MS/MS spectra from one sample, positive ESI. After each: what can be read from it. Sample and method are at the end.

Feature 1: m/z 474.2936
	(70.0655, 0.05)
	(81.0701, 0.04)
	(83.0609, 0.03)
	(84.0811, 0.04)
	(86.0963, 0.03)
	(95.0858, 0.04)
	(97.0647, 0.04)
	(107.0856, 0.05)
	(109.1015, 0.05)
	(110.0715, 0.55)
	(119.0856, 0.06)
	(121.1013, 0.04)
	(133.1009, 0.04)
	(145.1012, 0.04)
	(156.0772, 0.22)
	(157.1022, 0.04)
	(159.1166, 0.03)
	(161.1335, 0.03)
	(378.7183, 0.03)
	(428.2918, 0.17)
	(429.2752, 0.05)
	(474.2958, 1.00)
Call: Ion C24H41N3NaO5+, likely [M+Na]+ of C24H41N3O5; structure open. Another ion of the same compound would help confirm this. Estimated probability 0.86. RT = 4.0 min.
Annotated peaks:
- 474.2958: C24H41N3NaO5+ (precursor)
- 161.1335: C12H17+
- 159.1166: C12H15+
- 157.1022: C12H13+
- 156.0772: C6H10N3O2+
- 145.1012: C11H13+
- 133.1009: C10H13+
- 121.1013: C9H13+
- 119.0856: C9H11+
- 110.0715: C5H8N3+
- 109.1015: C8H13+
- 107.0856: C8H11+
- 97.0647: C6H9O+
- 95.0858: C7H11+
- 86.0963: C5H12N+
- 84.0811: C5H10N+
- 83.0609: C4H7N2+
- 81.0701: C6H9+
- 70.0655: C4H8N+

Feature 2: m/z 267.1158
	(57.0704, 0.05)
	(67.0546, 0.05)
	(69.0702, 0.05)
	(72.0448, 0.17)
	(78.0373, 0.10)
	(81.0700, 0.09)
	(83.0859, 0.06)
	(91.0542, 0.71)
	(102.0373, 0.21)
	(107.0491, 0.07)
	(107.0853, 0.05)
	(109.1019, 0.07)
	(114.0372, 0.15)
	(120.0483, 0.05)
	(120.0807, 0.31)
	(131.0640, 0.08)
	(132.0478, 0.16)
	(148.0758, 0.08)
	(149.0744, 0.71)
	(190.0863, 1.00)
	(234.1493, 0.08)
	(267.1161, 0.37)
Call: Tentatively 3-[(2-phenylacetyl)amino]-N-(2-sulfanylethyl)propanamide, O=C(CCNC(=O)Cc1ccccc1)NCCS (C13H18N2O2S, [M+H]+). Estimated probability 0.63. RT = 3.9 min.
Annotated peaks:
- 267.1161: C13H19N2O2S+ (precursor)
- 190.0863: C11H12NO2+ loss of C2H7NS
- 149.0744: C5H13N2OS+ loss of C8H6O
- 148.0758: C9H10NO+ loss of C4H9NOS
- 132.0478: C5H10NOS+ loss of C8H9NO
- 131.0640: C5H11N2S+ loss of C8H8O2
- 120.0807: C8H10N+ loss of C5H9NO2S
- 120.0483: C4H10NOS+ loss of C9H9NO
- 114.0372: C5H8NS+ loss of C8H11NO2
- 109.1019: C8H13+ loss of C5H6N2O2S
- 107.0853: C8H11+ loss of C5H8N2O2S
- 107.0491: C7H7O+ loss of C6H12N2OS
- 102.0373: C4H8NS+ loss of C9H11NO2
- 91.0542: C7H7+ loss of C6H12N2O2S
- 83.0859: C6H11+ loss of C7H8N2O2S
- 81.0700: C6H9+ loss of C7H10N2O2S
- 78.0373: C2H8NS+ loss of C11H11NO2
- 72.0448: C3H6NO+ loss of C10H13NOS
- 69.0702: C5H9+ loss of C8H10N2O2S
- 67.0546: C5H7+
- 57.0704: C4H9+
Structure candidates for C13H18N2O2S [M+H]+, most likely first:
- 3-[(2-phenylacetyl)amino]-N-(2-sulfanylethyl)propanamide, O=C(CCNC(=O)Cc1ccccc1)NCCS 63%
- not listed 37%

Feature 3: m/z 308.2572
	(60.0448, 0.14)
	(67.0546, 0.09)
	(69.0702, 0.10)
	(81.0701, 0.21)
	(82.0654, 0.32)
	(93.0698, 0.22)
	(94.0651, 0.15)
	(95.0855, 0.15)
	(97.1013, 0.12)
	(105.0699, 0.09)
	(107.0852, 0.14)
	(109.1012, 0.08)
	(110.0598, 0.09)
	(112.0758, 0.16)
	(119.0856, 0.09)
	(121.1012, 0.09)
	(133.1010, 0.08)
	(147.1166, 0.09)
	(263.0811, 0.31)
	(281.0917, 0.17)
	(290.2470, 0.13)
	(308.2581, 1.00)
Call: Tentative composition C19H34NO2+. This scan alone may not settle the call. Estimated probability 0.82. RT = 3.9 min.
Annotated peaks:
- 308.2581: C19H34NO2+ (precursor)
- 290.2470: C19H32NO+ loss of H2O
- 147.1166: C11H15+ loss of C8H19NO2
- 133.1010: C10H13+ loss of C9H21NO2
- 121.1012: C9H13+ loss of C10H21NO2
- 119.0856: C9H11+ loss of C10H23NO2
- 109.1012: C8H13+ loss of C11H21NO2
- 107.0852: C8H11+
- 105.0699: C8H9+
- 97.1013: C7H13+
- 95.0855: C7H11+
- 93.0698: C7H9+
- 81.0701: C6H9+
- 69.0702: C5H9+
- 67.0546: C5H7+

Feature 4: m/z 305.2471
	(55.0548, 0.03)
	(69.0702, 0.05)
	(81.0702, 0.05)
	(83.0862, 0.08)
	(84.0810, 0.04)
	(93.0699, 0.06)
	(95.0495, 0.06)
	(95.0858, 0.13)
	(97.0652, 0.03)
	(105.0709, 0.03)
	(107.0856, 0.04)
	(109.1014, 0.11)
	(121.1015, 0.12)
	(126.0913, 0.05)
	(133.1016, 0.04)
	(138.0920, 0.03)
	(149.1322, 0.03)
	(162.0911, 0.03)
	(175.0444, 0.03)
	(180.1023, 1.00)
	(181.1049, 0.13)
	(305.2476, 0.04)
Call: Ion formula C20H33O2+; adduct and structure open. Much of the strong signal is not assigned to this ion. RT = 4.1 min

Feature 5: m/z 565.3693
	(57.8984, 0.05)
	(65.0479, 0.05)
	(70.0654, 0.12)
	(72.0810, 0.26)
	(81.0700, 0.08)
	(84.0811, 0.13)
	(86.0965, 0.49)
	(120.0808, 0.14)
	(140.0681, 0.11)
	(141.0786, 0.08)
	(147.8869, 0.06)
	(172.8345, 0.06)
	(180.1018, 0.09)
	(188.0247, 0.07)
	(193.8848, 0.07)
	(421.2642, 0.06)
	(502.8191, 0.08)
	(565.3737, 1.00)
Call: Fragments with one fitting formula: 120.0808 C8H10N+, 86.0965 C5H12N+, 84.0811 C5H10N+, 81.0700 C6H9+, 72.0810 C4H10N+, 70.0654 C4H8N+. RT = 3.9 min

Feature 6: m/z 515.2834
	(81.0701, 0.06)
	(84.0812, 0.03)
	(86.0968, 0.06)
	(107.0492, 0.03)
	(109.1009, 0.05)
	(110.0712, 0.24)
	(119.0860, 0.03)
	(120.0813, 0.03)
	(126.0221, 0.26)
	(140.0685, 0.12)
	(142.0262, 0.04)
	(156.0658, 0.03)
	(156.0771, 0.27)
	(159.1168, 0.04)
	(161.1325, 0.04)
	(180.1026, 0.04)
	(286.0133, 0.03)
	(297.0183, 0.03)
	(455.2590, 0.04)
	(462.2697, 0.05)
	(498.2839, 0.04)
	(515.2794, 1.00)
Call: Fragments with one fitting formula: 161.1325 C12H17+, 159.1168 C12H15+, 156.0658 C7H10NO3+, 120.0813 C8H10N+, 119.0860 C9H11+, 110.0712 C5H8N3+, 109.1009 C8H13+, 107.0492 C7H7O+, 86.0968 C5H12N+, 84.0812 C5H10N+, 81.0701 C6H9+. RT = 4.0 min

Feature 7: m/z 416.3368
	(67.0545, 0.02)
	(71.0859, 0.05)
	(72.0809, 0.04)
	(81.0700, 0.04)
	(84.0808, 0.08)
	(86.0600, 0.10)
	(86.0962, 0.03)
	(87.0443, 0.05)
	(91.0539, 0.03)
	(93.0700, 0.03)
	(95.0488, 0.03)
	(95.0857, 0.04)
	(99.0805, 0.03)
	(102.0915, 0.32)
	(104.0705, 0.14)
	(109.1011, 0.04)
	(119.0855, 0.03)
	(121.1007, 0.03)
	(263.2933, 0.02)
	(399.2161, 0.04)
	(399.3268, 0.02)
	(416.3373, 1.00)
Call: Tentative composition C23H46NO5+. This scan alone may not settle the call. Estimated probability 0.82. RT = 4.0 min.
Annotated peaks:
- 416.3373: C23H46NO5+ (precursor)
- 121.1007: C9H13+
- 119.0855: C9H11+
- 109.1011: C8H13+
- 104.0705: C4H10NO2+
- 102.0915: C5H12NO+
- 99.0805: C6H11O+
- 95.0857: C7H11+
- 95.0488: C6H7O+
- 93.0700: C7H9+
- 91.0539: C7H7+
- 87.0443: C4H7O2+
- 86.0962: C5H12N+
- 86.0600: C4H8NO+
- 84.0808: C5H10N+
- 81.0700: C6H9+
- 72.0809: C4H10N+
- 71.0859: C5H11+
- 67.0545: C5H7+

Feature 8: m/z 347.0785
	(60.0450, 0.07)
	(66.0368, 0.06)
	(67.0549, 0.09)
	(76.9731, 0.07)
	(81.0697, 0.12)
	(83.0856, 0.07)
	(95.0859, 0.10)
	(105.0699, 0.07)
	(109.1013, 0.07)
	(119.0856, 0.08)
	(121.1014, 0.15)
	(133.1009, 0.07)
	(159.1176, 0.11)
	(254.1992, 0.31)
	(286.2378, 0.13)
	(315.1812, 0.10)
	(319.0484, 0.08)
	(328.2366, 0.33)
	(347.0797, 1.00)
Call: Ion C13H16N4NaO4S+, likely [M+Na]+ of C13H16N4O4S; structure open. Another ion of the same compound would help confirm this. Estimated probability 0.92. RT = 4.0 min.
Annotated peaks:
- 347.0797: C13H16N4NaO4S+ (precursor)
- 319.0484: C11H12N4NaO4S+ loss of C2H4
- 133.1009: C10H13+
- 121.1014: C9H13+
- 119.0856: C9H11+
- 109.1013: C8H13+
- 105.0699: C8H9+
- 95.0859: C7H11+
- 83.0856: C6H11+
- 81.0697: C6H9+
- 67.0549: C5H7+
- 60.0450: C2H6NO+

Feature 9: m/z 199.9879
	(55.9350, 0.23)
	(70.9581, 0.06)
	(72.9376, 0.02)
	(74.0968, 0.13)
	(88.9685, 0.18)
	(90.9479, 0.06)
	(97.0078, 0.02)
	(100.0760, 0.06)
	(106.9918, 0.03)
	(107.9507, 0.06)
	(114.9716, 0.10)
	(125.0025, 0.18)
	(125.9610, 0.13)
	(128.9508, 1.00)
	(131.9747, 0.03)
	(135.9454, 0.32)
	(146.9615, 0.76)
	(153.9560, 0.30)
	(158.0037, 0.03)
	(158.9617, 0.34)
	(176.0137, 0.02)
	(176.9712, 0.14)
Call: Reads as inorganic or metal-containing ion. Estimated probability 0.80. RT = 4.0 min

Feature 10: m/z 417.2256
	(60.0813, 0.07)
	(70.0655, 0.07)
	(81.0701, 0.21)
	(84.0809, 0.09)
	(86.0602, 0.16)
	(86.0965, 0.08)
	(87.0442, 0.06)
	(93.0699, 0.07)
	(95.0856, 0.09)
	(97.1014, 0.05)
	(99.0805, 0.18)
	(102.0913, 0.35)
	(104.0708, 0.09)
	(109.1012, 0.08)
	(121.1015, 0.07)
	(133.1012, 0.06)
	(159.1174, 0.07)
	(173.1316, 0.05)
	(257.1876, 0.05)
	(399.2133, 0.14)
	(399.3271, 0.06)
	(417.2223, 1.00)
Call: Fragments with one fitting formula: 159.1174 C12H15+, 133.1012 C10H13+, 121.1015 C9H13+, 109.1012 C8H13+, 104.0708 C4H10NO2+, 102.0913 C5H12NO+, 99.0805 C6H11O+, 97.1014 C7H13+, 95.0856 C7H11+, 93.0699 C7H9+, 87.0442 C4H7O2+, 86.0965 C5H12N+, 86.0602 C4H8NO+, 84.0809 C5H10N+, 81.0701 C6H9+, 70.0655 C4H8N+, 60.0813 C3H10N+. RT = 4.0 min

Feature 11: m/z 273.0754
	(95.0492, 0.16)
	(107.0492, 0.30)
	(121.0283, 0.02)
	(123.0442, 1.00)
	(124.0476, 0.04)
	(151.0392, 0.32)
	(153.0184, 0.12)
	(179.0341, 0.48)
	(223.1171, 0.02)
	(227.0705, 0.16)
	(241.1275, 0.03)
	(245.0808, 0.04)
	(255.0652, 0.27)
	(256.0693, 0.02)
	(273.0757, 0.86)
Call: Tentatively BIDD:ER0071, O=C1c2c(O)cc(O)cc2OCC1c1ccc(O)cc1 (C15H12O5, [M+H]+). Class: Isoflavonoids. Estimated probability 0.53. RT = 4.0 min.
Annotated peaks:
- 273.0757: C15H13O5+ (precursor)
- 255.0652: C15H11O4+ loss of H2O
- 245.0808: C14H13O4+ loss of CO
- 227.0705: C14H11O3+ loss of CH2O2
- 179.0341: C9H7O4+ loss of C6H6O
- 153.0184: C7H5O4+ loss of C8H8O
- 151.0392: C8H7O3+ loss of C7H6O2
- 123.0442: C7H7O2+ loss of C8H6O3
- 107.0492: C7H7O+ loss of C8H6O4
- 95.0492: C6H7O+ loss of C9H6O4
Structure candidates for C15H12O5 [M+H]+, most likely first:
- BIDD:ER0071, O=C1c2c(O)cc(O)cc2OCC1c1ccc(O)cc1 53%
- 6-Hydroxydihydrodaidzein, O=C1c2cc(O)c(O)cc2OCC1c1ccc(O)cc1 18%
- 8-Hydroxydihydrodaidzein, O=C1c2ccc(O)c(O)c2OCC1c1ccc(O)cc1 5%
- 7,8-dihydroxy-3-(4-hydroxyphenyl)-3,4-dihydrochromen-2-one, O=C1Oc2c(ccc(O)c2O)CC1c1ccc(O)cc1 4%
- not listed 20%

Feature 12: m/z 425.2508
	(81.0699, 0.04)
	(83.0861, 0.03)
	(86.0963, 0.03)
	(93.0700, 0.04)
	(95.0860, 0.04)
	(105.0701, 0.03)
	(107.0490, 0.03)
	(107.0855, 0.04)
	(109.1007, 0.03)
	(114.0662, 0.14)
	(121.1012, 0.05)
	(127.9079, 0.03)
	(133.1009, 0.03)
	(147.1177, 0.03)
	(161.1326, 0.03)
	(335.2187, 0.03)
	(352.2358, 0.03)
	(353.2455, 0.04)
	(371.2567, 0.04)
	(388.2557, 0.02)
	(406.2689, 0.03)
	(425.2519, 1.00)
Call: Fragments with one fitting formula: 161.1326 C12H17+, 147.1177 C11H15+, 133.1009 C10H13+, 121.1012 C9H13+, 114.0662 C4H8N3O+, 109.1007 C8H13+, 107.0855 C8H11+, 105.0701 C8H9+, 95.0860 C7H11+, 93.0700 C7H9+, 86.0963 C5H12N+, 83.0861 C6H11+, 81.0699 C6H9+. RT = 4.1 min

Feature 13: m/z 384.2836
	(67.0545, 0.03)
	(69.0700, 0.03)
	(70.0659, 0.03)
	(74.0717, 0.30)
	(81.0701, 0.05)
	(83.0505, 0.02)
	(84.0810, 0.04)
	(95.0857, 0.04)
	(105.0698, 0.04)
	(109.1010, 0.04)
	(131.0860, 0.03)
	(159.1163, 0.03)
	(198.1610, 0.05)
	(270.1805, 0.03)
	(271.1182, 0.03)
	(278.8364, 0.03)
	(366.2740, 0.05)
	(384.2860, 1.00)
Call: Tentative composition C20H38N3O4+. This scan alone may not settle the call. Estimated probability 0.68. RT = 4.2 min.
Annotated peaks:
- 384.2860: C20H38N3O4+ (precursor)
- 366.2740: C20H36N3O3+ loss of H2O
- 270.1805: C13H24N3O3+ loss of C7H14O
- 198.1610: C10H20N3O+ loss of C10H18O3
- 159.1163: C12H15+
- 131.0860: C10H11+
- 109.1010: C8H13+
- 105.0698: C8H9+
- 95.0857: C7H11+
- 84.0810: C5H10N+
- 81.0701: C6H9+
- 70.0659: C4H8N+
- 69.0700: C5H9+
- 67.0545: C5H7+

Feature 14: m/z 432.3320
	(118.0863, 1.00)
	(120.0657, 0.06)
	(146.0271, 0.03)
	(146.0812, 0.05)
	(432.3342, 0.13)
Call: Ranked ion formulas (unconfirmed): C23H46NO6+ 0.75. If C23H46NO6+: fragment formulas: 146.0812 C6H12NO3+, 120.0657 C4H10NO3+, 118.0863 C5H12NO2+. RT = 4.0 min

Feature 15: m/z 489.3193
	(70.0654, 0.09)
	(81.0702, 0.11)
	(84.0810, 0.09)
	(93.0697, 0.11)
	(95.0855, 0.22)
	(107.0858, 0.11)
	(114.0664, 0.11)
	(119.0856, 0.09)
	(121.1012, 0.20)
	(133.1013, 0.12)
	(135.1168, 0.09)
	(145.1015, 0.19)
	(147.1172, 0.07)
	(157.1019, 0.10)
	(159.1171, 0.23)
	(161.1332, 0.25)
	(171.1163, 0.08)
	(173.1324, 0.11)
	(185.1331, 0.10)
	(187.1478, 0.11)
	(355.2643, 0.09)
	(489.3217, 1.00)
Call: Fragments with one fitting formula: 173.1324 C13H17+, 171.1163 C13H15+, 161.1332 C12H17+, 159.1171 C12H15+, 157.1019 C12H13+, 147.1172 C11H15+, 145.1015 C11H13+, 135.1168 C10H15+, 133.1013 C10H13+, 121.1012 C9H13+, 119.0856 C9H11+, 114.0664 C4H8N3O+, 107.0858 C8H11+, 95.0855 C7H11+, 93.0697 C7H9+, 84.0810 C5H10N+, 81.0702 C6H9+, 70.0654 C4H8N+. RT = 4.1 min

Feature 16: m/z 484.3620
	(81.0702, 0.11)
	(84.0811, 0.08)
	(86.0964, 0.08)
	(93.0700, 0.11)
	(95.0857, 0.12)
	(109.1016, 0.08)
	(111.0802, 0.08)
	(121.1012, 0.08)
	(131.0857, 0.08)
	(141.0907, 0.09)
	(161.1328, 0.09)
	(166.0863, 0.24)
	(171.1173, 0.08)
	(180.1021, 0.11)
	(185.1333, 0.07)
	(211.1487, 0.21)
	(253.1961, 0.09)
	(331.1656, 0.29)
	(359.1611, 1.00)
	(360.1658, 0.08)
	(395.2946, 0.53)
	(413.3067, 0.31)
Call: Fragments with one fitting formula: 171.1173 C13H15+, 161.1328 C12H17+, 131.0857 C10H11+, 121.1012 C9H13+, 109.1016 C8H13+, 95.0857 C7H11+, 93.0700 C7H9+, 86.0964 C5H12N+, 84.0811 C5H10N+, 81.0702 C6H9+. RT = 4.1 min

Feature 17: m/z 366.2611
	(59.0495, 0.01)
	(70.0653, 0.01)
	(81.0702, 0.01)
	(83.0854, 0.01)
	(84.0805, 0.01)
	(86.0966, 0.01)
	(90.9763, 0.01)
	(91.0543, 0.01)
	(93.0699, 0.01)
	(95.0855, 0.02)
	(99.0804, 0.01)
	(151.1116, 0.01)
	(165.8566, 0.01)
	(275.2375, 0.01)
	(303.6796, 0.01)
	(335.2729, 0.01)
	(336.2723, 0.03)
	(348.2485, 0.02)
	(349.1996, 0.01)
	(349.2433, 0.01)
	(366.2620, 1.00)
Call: Tentative composition C19H37NNaO4+. This scan alone may not settle the call. Estimated probability 0.72. RT = 3.9 min.
Annotated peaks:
- 366.2620: C19H37NNaO4+ (precursor)
- 275.2375: C19H31O+ loss of H6NNaO3
- 151.1116: C10H15O+
- 99.0804: C6H11O+
- 95.0855: C7H11+
- 93.0699: C7H9+
- 91.0543: C7H7+
- 86.0966: C5H12N+
- 84.0805: C5H10N+
- 83.0854: C6H11+
- 81.0702: C6H9+
- 70.0653: C4H8N+
- 59.0495: C3H7O+

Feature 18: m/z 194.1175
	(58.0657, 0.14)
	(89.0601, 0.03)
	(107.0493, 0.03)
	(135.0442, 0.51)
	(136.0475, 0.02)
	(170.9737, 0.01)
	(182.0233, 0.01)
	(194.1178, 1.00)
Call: Tentatively (4-carboxyphenyl)methyl-trimethylazanium, C[N+](C)(C)Cc1ccc(C(=O)O)cc1 (C11H16NO2, [M]+). Estimated probability 0.57. RT = 4.1 min.
Annotated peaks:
- 194.1178: C11H16NO2+ (precursor)
- 135.0442: C8H7O2+ loss of C3H9N
- 107.0493: C7H7O+ loss of C4H9NO
- 58.0657: C3H8N+ loss of C8H8O2
Structure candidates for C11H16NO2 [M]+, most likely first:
- (4-carboxyphenyl)methyl-trimethylazanium, C[N+](C)(C)Cc1ccc(C(=O)O)cc1 57%
- (3-carboxyphenyl)methyl-trimethylazanium, C[N+](C)(C)Cc1cccc(C(=O)O)c1 6%
- not listed 37%

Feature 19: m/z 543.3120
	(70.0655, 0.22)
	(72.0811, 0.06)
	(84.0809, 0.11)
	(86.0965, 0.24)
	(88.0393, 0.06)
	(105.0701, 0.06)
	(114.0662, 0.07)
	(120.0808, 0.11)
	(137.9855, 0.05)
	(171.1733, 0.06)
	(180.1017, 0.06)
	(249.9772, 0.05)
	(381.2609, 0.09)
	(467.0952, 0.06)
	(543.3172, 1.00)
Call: Neutral losses: C6H10O5 to 381.2609. Fragments with one fitting formula: 120.0808 C8H10N+, 114.0662 C4H8N3O+, 105.0701 C8H9+, 88.0393 C3H6NO2+, 86.0965 C5H12N+, 84.0809 C5H10N+, 72.0811 C4H10N+, 70.0655 C4H8N+. RT = 3.9 min

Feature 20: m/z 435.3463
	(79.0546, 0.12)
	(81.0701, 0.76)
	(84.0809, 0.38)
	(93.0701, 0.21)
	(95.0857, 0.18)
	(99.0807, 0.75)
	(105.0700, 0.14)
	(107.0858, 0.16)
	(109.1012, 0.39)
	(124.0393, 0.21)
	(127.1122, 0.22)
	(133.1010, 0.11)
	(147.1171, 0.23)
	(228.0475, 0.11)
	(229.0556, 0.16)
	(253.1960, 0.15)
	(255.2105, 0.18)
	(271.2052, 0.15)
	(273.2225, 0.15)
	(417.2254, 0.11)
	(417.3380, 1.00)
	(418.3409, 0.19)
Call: Fragments with one fitting formula: 147.1171 C11H15+, 133.1010 C10H13+, 127.1122 C8H15O+, 124.0393 C6H6NO2+, 109.1012 C8H13+, 107.0858 C8H11+, 105.0700 C8H9+, 99.0807 C6H11O+, 95.0857 C7H11+, 93.0701 C7H9+, 84.0809 C5H10N+, 81.0701 C6H9+, 79.0546 C6H7+. RT = 4.1 min

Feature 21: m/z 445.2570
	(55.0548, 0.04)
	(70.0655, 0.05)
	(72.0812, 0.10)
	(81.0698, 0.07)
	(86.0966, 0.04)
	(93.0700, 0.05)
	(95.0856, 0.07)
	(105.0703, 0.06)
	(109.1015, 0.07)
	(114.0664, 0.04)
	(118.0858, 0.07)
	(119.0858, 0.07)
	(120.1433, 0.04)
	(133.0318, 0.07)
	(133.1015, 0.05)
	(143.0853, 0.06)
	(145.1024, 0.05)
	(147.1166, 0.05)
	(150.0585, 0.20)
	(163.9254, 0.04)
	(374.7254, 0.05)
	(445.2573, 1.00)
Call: Fragments with one fitting formula: 147.1166 C11H15+, 143.0853 C11H11+, 133.1015 C10H13+, 119.0858 C9H11+, 118.0858 C5H12NO2+, 114.0664 C4H8N3O+, 109.1015 C8H13+, 105.0703 C8H9+, 95.0856 C7H11+, 93.0700 C7H9+, 86.0966 C5H12N+, 81.0698 C6H9+, 72.0812 C4H10N+, 70.0655 C4H8N+, 55.0548 C4H7+. RT = 4.0 min

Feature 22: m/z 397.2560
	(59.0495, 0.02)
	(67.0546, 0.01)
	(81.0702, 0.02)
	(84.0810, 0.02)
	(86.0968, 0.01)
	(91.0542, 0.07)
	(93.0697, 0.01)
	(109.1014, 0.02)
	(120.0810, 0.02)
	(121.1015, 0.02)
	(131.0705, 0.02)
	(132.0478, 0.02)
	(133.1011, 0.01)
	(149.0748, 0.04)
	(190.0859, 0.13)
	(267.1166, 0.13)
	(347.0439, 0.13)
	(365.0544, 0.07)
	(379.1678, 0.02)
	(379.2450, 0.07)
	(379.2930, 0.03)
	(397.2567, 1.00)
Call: Neutral losses: H2O to 379.2450. Fragments with one fitting formula: 133.1011 C10H13+, 131.0705 C6H11O3+, 121.1015 C9H13+, 120.0810 C8H10N+, 109.1014 C8H13+, 93.0697 C7H9+, 91.0542 C7H7+, 86.0968 C5H12N+, 84.0810 C5H10N+, 81.0702 C6H9+, 67.0546 C5H7+, 59.0495 C3H7O+. RT = 3.9 min
